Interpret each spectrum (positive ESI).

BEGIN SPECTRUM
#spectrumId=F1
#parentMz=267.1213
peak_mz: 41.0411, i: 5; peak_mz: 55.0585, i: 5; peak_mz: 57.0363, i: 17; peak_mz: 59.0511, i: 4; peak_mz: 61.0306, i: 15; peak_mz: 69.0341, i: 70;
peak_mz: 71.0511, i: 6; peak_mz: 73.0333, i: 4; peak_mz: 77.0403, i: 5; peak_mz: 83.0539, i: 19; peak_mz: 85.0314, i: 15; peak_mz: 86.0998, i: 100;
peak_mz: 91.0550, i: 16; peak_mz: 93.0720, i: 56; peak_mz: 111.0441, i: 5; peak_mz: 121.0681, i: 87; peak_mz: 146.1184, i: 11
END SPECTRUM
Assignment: Low-mass fragments fit 93.0720 C7H9+, 91.0550 C7H7+, 71.0511 C4H7O+. It comes off at 36 s.

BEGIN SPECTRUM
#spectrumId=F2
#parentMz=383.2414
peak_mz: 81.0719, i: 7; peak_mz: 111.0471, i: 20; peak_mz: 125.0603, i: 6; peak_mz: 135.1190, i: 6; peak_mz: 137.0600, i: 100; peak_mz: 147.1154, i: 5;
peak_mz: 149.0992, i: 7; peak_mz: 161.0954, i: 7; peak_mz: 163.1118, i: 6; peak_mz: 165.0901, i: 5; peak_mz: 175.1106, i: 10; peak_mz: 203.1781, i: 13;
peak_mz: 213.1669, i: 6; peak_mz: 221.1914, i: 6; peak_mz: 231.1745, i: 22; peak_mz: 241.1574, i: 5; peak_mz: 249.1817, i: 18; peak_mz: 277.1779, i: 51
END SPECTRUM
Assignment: Ion formula probably C21H35O6+. The call may need more than this one scan. Confidence 0.51. It comes off at 35 s.
Fragment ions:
- m/z 231.1745 C16H23O+ (C5H12O5 lost)
- m/z 221.1914 C15H25O+ (C6H10O5 lost)
- m/z 163.1118 C11H15O+
- m/z 137.0600 C8H9O2+
- m/z 135.1190 C10H15+
- m/z 125.0603 C7H9O2+
- m/z 81.0719 C6H9+

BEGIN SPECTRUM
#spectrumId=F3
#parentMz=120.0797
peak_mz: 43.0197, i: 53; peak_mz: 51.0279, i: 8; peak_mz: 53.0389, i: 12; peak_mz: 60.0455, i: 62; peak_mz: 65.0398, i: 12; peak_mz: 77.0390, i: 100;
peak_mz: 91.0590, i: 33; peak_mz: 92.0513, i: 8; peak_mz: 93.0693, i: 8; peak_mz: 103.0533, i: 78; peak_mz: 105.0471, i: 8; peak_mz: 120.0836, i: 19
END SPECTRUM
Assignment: Ion formula C8H10N+; adduct and structure open. Possibly formed in the source. It comes off at 37 s.

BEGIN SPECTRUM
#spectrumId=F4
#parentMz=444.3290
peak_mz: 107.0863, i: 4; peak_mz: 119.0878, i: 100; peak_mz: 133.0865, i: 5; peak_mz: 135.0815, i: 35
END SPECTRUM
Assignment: Formula candidates: C24H46NO6+ 0.63. Under C24H46NO6+: fragments: 135.0815 C9H11O+, 119.0878 C9H11+, 107.0863 C8H11+. It comes off at 35 s.

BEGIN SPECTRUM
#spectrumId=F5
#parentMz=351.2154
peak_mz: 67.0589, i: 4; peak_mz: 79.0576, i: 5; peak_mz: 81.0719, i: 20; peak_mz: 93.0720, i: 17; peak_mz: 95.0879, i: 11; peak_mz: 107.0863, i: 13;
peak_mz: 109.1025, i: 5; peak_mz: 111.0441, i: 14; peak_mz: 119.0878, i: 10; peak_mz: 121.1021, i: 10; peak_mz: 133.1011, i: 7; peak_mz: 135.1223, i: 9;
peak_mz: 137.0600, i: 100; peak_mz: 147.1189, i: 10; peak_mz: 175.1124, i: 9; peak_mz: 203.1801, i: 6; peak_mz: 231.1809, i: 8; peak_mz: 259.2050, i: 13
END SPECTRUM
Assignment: Ion formula probably C20H31O5+. This scan alone may not settle the call. Confidence 0.81. It comes off at 36 s.
Fragment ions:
- m/z 203.1801 C15H23+ (C5H8O5 lost)
- m/z 175.1124 C12H15O+ (C8H16O4 lost)
- m/z 147.1189 C11H15+
- m/z 137.0600 C8H9O2+
- m/z 133.1011 C10H13+
- m/z 121.1021 C9H13+
- m/z 119.0878 C9H11+
- m/z 111.0441 C6H7O2+
- m/z 109.1025 C8H13+
- m/z 107.0863 C8H11+
- m/z 93.0720 C7H9+
- m/z 81.0719 C6H9+

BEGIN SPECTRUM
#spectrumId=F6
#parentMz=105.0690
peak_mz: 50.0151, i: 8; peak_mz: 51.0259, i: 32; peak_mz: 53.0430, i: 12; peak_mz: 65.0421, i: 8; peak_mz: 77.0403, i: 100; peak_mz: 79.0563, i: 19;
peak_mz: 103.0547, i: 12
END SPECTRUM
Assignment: Ion formula probably C8H9+. Possibly formed in the source. Confidence 0.69. It comes off at 37 s.
Fragment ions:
- m/z 79.0563 C6H7+ (C2H2 lost)
- m/z 77.0403 C6H5+ (C2H4 lost)

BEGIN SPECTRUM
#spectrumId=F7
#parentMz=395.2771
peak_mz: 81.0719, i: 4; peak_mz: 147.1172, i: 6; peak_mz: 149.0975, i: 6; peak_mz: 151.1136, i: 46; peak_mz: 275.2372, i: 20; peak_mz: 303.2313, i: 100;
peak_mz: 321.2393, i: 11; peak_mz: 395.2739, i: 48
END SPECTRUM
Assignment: Ion C23H39O5+, likely [M+H]+ of C23H38O5; structure open. Confidence 0.72. It comes off at 36 s.
Fragment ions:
- m/z 303.2313 C20H31O2+ (C3H8O3 lost)
- m/z 275.2372 C19H31O+ (C4H8O4 lost)
- m/z 151.1136 C10H15O+
- m/z 149.0975 C10H13O+
- m/z 147.1172 C11H15+
- m/z 81.0719 C6H9+

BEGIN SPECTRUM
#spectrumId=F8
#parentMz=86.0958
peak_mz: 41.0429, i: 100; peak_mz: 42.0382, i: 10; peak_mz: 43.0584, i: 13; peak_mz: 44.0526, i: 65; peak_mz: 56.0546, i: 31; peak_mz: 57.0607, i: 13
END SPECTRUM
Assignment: Ion formula C5H12N+; adduct and structure open. Possibly formed in the source. Some main peaks are unassigned, so the spectrum may be mixed. It comes off at 37 s.

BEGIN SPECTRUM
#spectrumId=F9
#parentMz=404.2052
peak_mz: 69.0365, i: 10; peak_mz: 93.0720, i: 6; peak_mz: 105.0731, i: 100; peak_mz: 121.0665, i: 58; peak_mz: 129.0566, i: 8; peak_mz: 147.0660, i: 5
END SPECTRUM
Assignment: Ion C22H30NO6+, likely [M+NH4]+ of C22H26O6; structure open. Some main peaks are unassigned, so the spectrum may be mixed. It comes off at 36 s.

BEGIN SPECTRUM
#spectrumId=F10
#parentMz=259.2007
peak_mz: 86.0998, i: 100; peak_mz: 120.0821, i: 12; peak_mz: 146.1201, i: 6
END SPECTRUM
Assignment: No annotation. It comes off at 36 s.

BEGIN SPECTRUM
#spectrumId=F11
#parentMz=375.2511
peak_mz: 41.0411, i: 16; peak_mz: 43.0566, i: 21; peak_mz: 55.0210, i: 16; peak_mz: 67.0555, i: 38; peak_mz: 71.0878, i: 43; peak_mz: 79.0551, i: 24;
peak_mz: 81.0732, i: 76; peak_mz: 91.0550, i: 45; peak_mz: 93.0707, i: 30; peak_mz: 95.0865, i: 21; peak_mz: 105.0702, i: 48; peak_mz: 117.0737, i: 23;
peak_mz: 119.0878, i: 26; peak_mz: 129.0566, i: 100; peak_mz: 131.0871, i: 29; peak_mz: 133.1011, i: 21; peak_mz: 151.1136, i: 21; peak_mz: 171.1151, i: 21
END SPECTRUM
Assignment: Tentatively the lipid MG 18:3 (C21H36O4, [M+Na]+). This ion alone may not settle the call. Confidence 0.53. It comes off at 35 s.
Fragment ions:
- m/z 151.1136 C10H15O+
- m/z 131.0871 C10H11+
- m/z 129.0566 C6H9O3+
- m/z 119.0878 C9H11+
- m/z 105.0702 C8H9+
- m/z 95.0865 C7H11+
- m/z 93.0707 C7H9+
- m/z 91.0550 C7H7+
- m/z 79.0551 C6H7+
- m/z 67.0555 C5H7+

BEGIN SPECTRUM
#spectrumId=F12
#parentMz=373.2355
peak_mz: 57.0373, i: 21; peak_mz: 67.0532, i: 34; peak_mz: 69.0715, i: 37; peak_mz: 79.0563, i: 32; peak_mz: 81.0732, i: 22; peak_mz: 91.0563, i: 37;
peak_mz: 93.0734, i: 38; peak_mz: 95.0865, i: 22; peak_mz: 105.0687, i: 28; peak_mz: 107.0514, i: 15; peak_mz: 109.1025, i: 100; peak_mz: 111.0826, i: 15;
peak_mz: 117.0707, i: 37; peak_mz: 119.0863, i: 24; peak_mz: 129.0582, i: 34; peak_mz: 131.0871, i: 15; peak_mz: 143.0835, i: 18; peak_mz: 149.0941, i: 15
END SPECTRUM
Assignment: Tentatively the lipid MG 18:4 (C21H34O4, [M+Na]+). This ion alone may not settle the call. Confidence 0.68. It comes off at 35 s.
Fragment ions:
- m/z 149.0941 C8H14NaO+
- m/z 131.0871 C10H11+
- m/z 119.0863 C9H11+
- m/z 117.0707 C9H9+
- m/z 111.0826 C7H11O+
- m/z 109.1025 C8H13+
- m/z 107.0514 C7H7O+
- m/z 95.0865 C7H11+
- m/z 91.0563 C7H7+
- m/z 79.0563 C6H7+
- m/z 69.0715 C5H9+

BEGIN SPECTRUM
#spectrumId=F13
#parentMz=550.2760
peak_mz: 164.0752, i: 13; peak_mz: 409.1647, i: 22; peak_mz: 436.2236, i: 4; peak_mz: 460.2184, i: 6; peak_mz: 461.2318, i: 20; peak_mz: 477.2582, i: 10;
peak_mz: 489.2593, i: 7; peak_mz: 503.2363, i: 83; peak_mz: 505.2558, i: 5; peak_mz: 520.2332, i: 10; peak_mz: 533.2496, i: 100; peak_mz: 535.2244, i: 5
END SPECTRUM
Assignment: Formula candidates: C39H36NO2+ 0.08. It comes off at 36 s.

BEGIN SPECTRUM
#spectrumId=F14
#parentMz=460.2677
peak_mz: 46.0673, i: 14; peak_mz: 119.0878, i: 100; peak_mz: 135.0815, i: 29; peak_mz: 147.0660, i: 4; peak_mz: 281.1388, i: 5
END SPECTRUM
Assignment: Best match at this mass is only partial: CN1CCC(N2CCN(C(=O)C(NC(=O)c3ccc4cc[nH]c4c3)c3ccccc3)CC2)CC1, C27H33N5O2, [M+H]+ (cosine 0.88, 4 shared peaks). Formula candidates: C26H38NO6+ 0.45. It comes off at 35 s.

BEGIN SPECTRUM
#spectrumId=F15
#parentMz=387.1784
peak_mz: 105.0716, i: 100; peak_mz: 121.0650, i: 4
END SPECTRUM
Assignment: Ion formula probably C22H27O6+. Confidence 0.64. It comes off at 35 s.
Fragment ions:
- m/z 121.0650 C8H9O+
- m/z 105.0716 C8H9+
Structure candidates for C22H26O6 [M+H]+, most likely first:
- 0.49 Cc1ccc(C2OC3COC(c4ccc(C)cc4)OC3C(C(O)CO)O2)cc1
- 0.51 other

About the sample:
Source: Haliotis discus hannai
Mass spectrometer: ABI Sciex 5600 TripleTOF
Method: positive ion mode, HILIC
Treatment: 31 °C acute heat for 3 hours
Material: hepatopancreas
Acclimation: 30 °C for 62 days
Run details: heat exposure: group H exposure to 31°C for 3hours; chromatography: HILIC; Acquity UPLC BEH Amide (100 x 2.1mm, 1.7µm)
Title: Metabolomics Adaptation of Juvenile Pacific Abalone Haliotis discus hannai to Heat Stress
Repository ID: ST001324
